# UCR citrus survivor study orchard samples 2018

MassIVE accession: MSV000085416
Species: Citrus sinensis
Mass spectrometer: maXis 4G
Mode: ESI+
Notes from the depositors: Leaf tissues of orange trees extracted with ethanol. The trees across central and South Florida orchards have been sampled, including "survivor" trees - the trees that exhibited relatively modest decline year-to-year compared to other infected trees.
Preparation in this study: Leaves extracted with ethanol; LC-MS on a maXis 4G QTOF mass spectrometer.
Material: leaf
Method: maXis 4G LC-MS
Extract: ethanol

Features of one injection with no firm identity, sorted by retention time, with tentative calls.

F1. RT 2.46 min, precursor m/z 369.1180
86.0956:7% 119.0478:19% 129.0309:6% 144.0993:8% 145.0498:10%[C6H9O4+] 147.0427:33% 157.0395:6% 163.0368:8% 167.0817:5% 173.1144:5% 174.0925:6% 175.0389:30%[C10H7O3+ (C7H14O6 lost)] 177.0536:6% 185.1158:18% 192.0396:6% 206.0470:8% 207.0656:100%[C11H11O4+ (C6H10O5 lost)] 208.0730:10%[C11H12O4+•] 209.1529:7% 224.0795:5% 229.0846:7% 239.0991:6% 309.0974:6%[C15H17O7+ (C2H4O2 lost)] 346.0978:5% 351.1136:19% 351.1871:6% 367.1577:8% 369.1198:24%[precursor]
Identity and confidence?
Ion C17H21O9+, likely [M+H]+ of C17H20O9; structure open. Likely class: Cinnamic acids and derivatives. Estimated probability 0.83.

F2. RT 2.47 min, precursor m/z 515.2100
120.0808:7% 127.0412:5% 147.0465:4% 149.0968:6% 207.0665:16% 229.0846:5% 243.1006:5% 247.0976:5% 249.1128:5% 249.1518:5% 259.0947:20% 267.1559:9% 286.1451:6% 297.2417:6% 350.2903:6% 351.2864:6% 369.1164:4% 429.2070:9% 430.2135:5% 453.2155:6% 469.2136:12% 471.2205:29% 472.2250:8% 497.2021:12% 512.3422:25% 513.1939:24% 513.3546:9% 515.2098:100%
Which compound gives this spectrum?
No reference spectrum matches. No confident formula. Precursor loses CO2 to 471.2205. Small ions: 149.0968 C10H13O+, 120.0808 C8H10N+.

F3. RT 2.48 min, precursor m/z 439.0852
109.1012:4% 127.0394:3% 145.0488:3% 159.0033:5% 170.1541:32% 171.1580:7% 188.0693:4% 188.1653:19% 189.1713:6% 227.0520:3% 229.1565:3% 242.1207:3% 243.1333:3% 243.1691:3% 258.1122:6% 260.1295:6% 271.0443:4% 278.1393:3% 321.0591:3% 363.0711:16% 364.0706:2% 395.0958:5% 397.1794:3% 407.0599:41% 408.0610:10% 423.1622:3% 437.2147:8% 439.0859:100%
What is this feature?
Best ion formula, uncertain: C17H20NaO12+. This scan alone may not settle the call.

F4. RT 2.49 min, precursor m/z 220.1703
117.0585:1% 118.0654:8%[C8H8N+ (C6H14O lost)] 119.0851:2%[C9H11+ (C5H11NO lost)] 123.1163:1%[C9H15+ (C5H7NO lost)] 129.0700:1% 130.0683:1% 132.0820:1% 133.0876:1% 146.0953:4% 147.1161:1%[C11H15+ (C3H7NO lost)] 158.0739:1% 162.0894:5% 163.0942:1% 174.0662:1% 176.1099:3% 176.1435:17%[C12H18N+ (C2H4O lost)] 177.1145:1% 177.1476:1% 189.0891:1% 190.1212:2% 203.1073:1% 203.1733:1% 220.1701:100%[precursor]
What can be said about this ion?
Composition C14H22NO+; not identified further. This scan alone may not settle the call. Estimated probability 0.95.

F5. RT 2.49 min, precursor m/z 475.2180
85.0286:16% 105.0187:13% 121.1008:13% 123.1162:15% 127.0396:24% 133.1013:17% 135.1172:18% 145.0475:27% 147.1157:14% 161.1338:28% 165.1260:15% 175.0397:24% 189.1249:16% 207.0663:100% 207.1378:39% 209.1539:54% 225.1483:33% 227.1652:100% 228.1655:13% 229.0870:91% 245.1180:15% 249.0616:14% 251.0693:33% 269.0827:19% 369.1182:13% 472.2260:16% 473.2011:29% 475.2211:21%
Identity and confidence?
Ion C22H35O11+, likely [M+H]+ of C22H34O11; structure open.

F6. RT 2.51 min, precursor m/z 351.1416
105.0675:7% 126.9997:27%[C3H4NaO4+] 127.0386:19%[C6H7O3+] 130.0860:6% 159.1171:4%[C12H15+ (C4H9NaO7 lost)] 231.0507:8%[C9H11O7+ (C7H13Na lost)] 247.1300:100%[C13H20NaO3+ (C3H4O4 lost)] 248.1329:7% 265.1400:20%[C13H22NaO4+ (C3H2O3 lost)] 266.1418:5% 331.2753:5% 349.1407:23% 349.2773:35% 351.1421:75%[precursor]
What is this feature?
Best ion formula, uncertain: C16H24NaO7+. Estimated probability 0.86.

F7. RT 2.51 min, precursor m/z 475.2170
87.0077:15%[C3H3O3+] 105.0180:22%[C3H5O4+] 109.1014:16%[C8H13+] 123.1172:16%[C9H15+] 127.0385:42%[C6H7O3+] 135.1173:20%[C10H15+] 145.0509:17% 147.1182:16% 149.0951:17% 161.1314:25% 169.1215:15%[C10H17O2+] 173.1314:15% 175.0402:32% 183.1099:17% 189.1281:26%[C13H17O+] 191.1440:28%[C13H19O+] 207.0645:86%[C11H11O4+] 207.1384:59%[C13H19O2+] 208.0674:15% 209.1534:100%[C13H21O2+] 225.1494:34%[C13H21O3+] 227.1645:97%[C13H23O3+] 229.0878:93% 230.0900:20% 245.1145:23% 251.0693:44%[C16H11O3+] 369.1233:21% 473.2036:29%
Which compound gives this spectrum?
Ion C22H35O11+, likely [M+H]+ of C22H34O11; structure open. Estimated probability 0.77.

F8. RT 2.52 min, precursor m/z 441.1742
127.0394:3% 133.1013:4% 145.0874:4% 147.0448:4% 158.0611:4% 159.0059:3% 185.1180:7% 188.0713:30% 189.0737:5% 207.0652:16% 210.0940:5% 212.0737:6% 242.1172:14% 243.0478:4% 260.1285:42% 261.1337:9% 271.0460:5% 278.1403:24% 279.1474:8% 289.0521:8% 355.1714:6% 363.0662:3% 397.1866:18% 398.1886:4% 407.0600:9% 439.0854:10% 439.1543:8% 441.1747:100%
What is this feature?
Ion C19H30NaO10+, likely [M+Na]+ of C19H30O10; structure open.

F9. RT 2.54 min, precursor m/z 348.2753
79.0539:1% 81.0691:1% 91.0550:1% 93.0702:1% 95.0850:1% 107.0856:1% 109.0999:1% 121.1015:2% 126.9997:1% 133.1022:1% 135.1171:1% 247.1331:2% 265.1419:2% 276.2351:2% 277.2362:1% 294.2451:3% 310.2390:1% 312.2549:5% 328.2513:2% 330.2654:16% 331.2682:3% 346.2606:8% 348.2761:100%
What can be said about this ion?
Best ion formula, uncertain: C18H38NO5+. This scan alone may not settle the call.

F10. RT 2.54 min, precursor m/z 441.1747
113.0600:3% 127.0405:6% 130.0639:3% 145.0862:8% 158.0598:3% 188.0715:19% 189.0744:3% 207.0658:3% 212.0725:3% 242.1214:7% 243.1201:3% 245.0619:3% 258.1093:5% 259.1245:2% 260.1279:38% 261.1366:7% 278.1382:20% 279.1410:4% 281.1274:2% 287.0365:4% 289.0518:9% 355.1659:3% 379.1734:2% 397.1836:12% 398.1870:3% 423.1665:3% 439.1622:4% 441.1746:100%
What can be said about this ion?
Ion C19H30NaO10+, likely [M+Na]+ of C19H30O10; structure open.

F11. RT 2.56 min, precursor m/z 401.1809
81.0692:23%[C6H9+] 85.0289:46%[C4H5O2+] 87.0088:17% 105.0180:69%[C3H5O4+] 107.0842:31% 109.0285:24%[C6H5O2+] 127.0393:100%[C6H7O3+] 134.0590:29% 135.1177:71%[C10H15+] 137.1330:25%[C10H17+] 145.0493:77%[C6H9O4+] 152.0701:39% 153.1277:41%[C10H17O+] 159.0280:28%[C6H7O5+] 219.1408:17% 229.0862:60% 231.0493:37%[C9H11O7+ (C10H18O2 lost)] 243.1409:18% 249.0601:17%[C9H13O8+ (C10H16O lost)] 254.0804:25% 261.1492:51%[C16H21O3+ (C3H8O6 lost)] 279.1604:21% 321.1712:19% 347.1491:36%[C19H23O6+ (3 H2O lost)] 365.1597:63%[C19H25O7+ (2 H2O lost)] 383.1707:44%[C19H27O8+ (H2O lost)] 384.1765:20% 399.2001:22%
Identity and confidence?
Ion C19H29O9+, likely [M+H]+ of C19H28O9; structure open. Estimated probability 0.78.

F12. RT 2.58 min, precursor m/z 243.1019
115.0535:6%[C9H7+ (C6H8O3 lost)] 128.0609:8% 131.0482:18%[C9H7O+ (C6H8O2 lost)] 143.0505:4% 151.0724:3% 159.0447:4%[C10H7O2+ (C5H8O lost)] 160.0481:5% 171.0434:3%[C11H7O2+ (C4H8O lost)] 173.0606:13%[C11H9O2+ (C4H6O lost)] 174.0347:3% 175.0409:15% 177.0542:4%[C10H9O3+ (C5H6 lost)] 187.0396:17%[C11H7O3+ (C4H8 lost)] 188.0403:4% 189.0544:63%[C11H9O3+ (C4H6 lost)] 190.0566:13% 201.0562:19% 201.0891:3% 212.0861:3% 213.0537:9%[C13H9O3+ (C2H6 lost)] 243.1015:100%[precursor]
Identity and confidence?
Composition C15H15O3+; not identified further. This scan alone may not settle the call. Estimated probability 0.98.
Ranked candidates: Auraptenol, C=C(C)C(O)Cc1c(OC)ccc2ccc(=O)oc12 as [M+H-H2O]+, p=19%; Micromarin F, COc1ccc2ccc(=O)oc2c1CC=C(C)CO as [M+H-H2O]+, p=9%; Meranzin, COc1ccc2ccc(=O)oc2c1CC(O)C(C)(C)O as [M+H-2H2O]+, p=3%; none of these, p=69%

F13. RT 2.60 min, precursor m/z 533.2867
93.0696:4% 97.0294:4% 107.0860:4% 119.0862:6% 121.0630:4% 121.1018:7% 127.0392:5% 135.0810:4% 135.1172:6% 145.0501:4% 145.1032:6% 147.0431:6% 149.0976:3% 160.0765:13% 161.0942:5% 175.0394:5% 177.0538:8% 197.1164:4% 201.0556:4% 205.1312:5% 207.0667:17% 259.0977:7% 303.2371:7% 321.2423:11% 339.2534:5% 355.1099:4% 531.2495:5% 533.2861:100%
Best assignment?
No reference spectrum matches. No confident formula. Small ions: 135.1172 C10H15+, 135.0810 C9H11O+, 127.0392 C6H7O3+, 121.1018 C9H13+, 119.0862 C9H11+, 107.0860 C8H11+, 93.0696 C7H9+.

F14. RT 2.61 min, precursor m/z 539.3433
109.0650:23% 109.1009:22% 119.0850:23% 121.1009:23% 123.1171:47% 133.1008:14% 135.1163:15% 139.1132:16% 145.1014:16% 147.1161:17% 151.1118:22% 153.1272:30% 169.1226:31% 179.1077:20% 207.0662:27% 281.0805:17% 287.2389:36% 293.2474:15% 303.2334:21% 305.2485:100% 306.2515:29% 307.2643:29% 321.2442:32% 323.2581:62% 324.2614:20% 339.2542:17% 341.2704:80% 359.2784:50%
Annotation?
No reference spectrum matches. No confident formula. Precursor loses C6H12O6 to 359.2784. Small ions: 169.1226 C10H17O2+, 153.1272 C10H17O+, 151.1118 C10H15O+, 147.1161 C11H15+, 145.1014 C11H13+, 135.1163 C10H15+, 133.1008 C10H13+, 123.1171 C9H15+, 121.1009 C9H13+, 119.0850 C9H11+, 109.1009 C8H13+, 109.0650 C7H9O+.

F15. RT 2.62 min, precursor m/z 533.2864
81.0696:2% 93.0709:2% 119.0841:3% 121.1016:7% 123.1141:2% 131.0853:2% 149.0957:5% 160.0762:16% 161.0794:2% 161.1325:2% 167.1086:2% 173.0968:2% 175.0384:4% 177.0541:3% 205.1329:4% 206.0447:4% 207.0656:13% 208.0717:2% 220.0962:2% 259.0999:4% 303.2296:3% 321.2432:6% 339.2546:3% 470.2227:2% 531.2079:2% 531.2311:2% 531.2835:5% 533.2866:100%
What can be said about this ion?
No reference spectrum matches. No confident formula. Small ions: 161.1325 C12H17+, 131.0853 C10H11+, 121.1016 C9H13+, 81.0696 C6H9+.

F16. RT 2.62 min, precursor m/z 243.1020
128.0604:5% 129.0720:4% 131.0491:46%[C9H7O+ (C6H8O2 lost)] 132.0542:6% 133.0635:3% 145.0625:4% 159.0421:15% 160.0499:5% 161.0607:8%[C10H9O2+ (C5H6O lost)] 173.0585:7% 175.0372:8% 177.0535:5% 185.0586:10% 187.0393:24%[C11H7O3+ (C4H8 lost)] 187.0736:4% 188.0458:5% 189.0556:77%[C11H9O3+ (C4H6 lost)] 190.0580:7% 197.0610:4% 199.0411:4% 201.0558:24% 202.0469:4% 203.0700:6%[C12H11O3+ (C3H4 lost)] 213.0549:13%[C13H9O3+ (C2H6 lost)] 215.0697:5%[C13H11O3+ (C2H4 lost)] 229.0837:4% 230.0898:4% 243.1012:100%[precursor]
Which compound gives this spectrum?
Composition C15H15O3+; not identified further. This scan alone may not settle the call. Estimated probability 0.98.
Ranked candidates: Auraptenol, C=C(C)C(O)Cc1c(OC)ccc2ccc(=O)oc12 as [M+H-H2O]+, p=19%; Micromarin F, COc1ccc2ccc(=O)oc2c1CC=C(C)CO as [M+H-H2O]+, p=9%; Meranzin, COc1ccc2ccc(=O)oc2c1CC(O)C(C)(C)O as [M+H-2H2O]+, p=3%; none of these, p=69%

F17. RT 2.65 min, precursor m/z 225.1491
81.0706:19%[C6H9+ (C7H12O3 lost)] 93.0719:21% 95.0866:13% 105.0327:23%[C7H5O+ (C6H16O2 lost)] 105.0674:21% 109.0640:14%[C7H9O+ (C6H12O2 lost)] 121.0605:8% 121.1014:58%[C9H13+ (C4H8O3 lost)] 122.1036:15% 123.0816:43% 123.1160:10%[C9H15+ (C4H6O3 lost)] 133.0642:10% 134.0653:8% 137.0589:14%[C8H9O2+ (C5H12O lost)] 147.1145:10% 151.0756:100%[C9H11O2+ (C4H10O lost)] 152.0782:15% 159.1177:13%[C12H15+ (CH6O3 lost)] 161.1359:20% 169.0863:39%[C9H13O3+ (C4H8 lost)] 170.0932:13% 171.1210:7% 175.0454:10% 189.1254:9% 197.0497:9% 207.0550:11% 207.1396:23% 225.1480:7%[precursor]
What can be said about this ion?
Composition C13H21O3+; not identified further. This scan alone may not settle the call. Estimated probability 0.96.
Ranked candidates for C13H20O3 [M+H]+: CCC(=O)C(C)C1=C(C)C(=O)C(C)C(C)O1, p=13%; Cadopherone D, CCC(C)C1=C2C(=O)OCC2C(C)C(C)O1, p=5%; none of these, p=82%

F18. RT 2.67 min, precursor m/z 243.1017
81.9987:5% 91.0518:4% 115.0559:5% 128.0598:5% 129.0680:6% 131.0496:22%[C9H7O+ (C6H8O2 lost)] 136.0153:3% 147.0425:10% 157.0638:4%[C11H9O+ (C4H6O2 lost)] 158.9705:4% 159.0469:8% 171.0489:9% 172.0527:6% 173.0580:21% 175.0382:22%[C10H7O3+ (C5H8 lost)] 175.1127:5% 177.0537:9%[C10H9O3+ (C5H6 lost)] 183.0502:4% 185.0532:4% 187.0404:18% 189.0547:77%[C11H9O3+ (C4H6 lost)] 190.0563:16% 201.0546:24%[C12H9O3+ (C3H6 lost)] 201.0894:5% 203.0670:8% 213.0523:11% 229.0811:4% 243.1014:100%[precursor]
Best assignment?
Composition C15H15O3+; not identified further. This scan alone may not settle the call. Estimated probability 0.98.
Ranked candidates: Auraptenol, C=C(C)C(O)Cc1c(OC)ccc2ccc(=O)oc12 as [M+H-H2O]+, p=19%; Micromarin F, COc1ccc2ccc(=O)oc2c1CC=C(C)CO as [M+H-H2O]+, p=9%; Meranzin, COc1ccc2ccc(=O)oc2c1CC(O)C(C)(C)O as [M+H-2H2O]+, p=3%; none of these, p=69%

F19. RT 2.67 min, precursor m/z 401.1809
85.0274:7%[C4H5O2+] 87.0073:6%[C3H3O3+] 93.0704:11%[C7H9+] 95.0865:4%[C7H11+] 105.0187:7%[C3H5O4+] 107.0855:12%[C8H11+] 127.0392:15%[C6H7O3+] 134.0615:12% 135.1171:100%[C10H15+] 136.1183:6% 145.0485:8% 147.1203:4% 151.1119:4%[C10H15O+] 152.0727:13% 153.1277:13%[C10H17O+] 154.1311:4% 163.1131:10% 165.1273:4%[C11H17O+] 177.1295:4% 183.1157:5% 231.0463:5% 243.1377:6%[C16H19O2+ (C3H10O7 lost)] 249.0595:7%[C9H13O8+ (C10H16O lost)] 261.1438:9% 347.1500:5%[C19H23O6+ (3 H2O lost)] 365.1565:7% 383.1713:14%[C19H27O8+ (H2O lost)] 399.1564:6%
What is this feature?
Best ion formula, uncertain: C19H29O9+. This scan alone may not settle the call. Estimated probability 0.81.
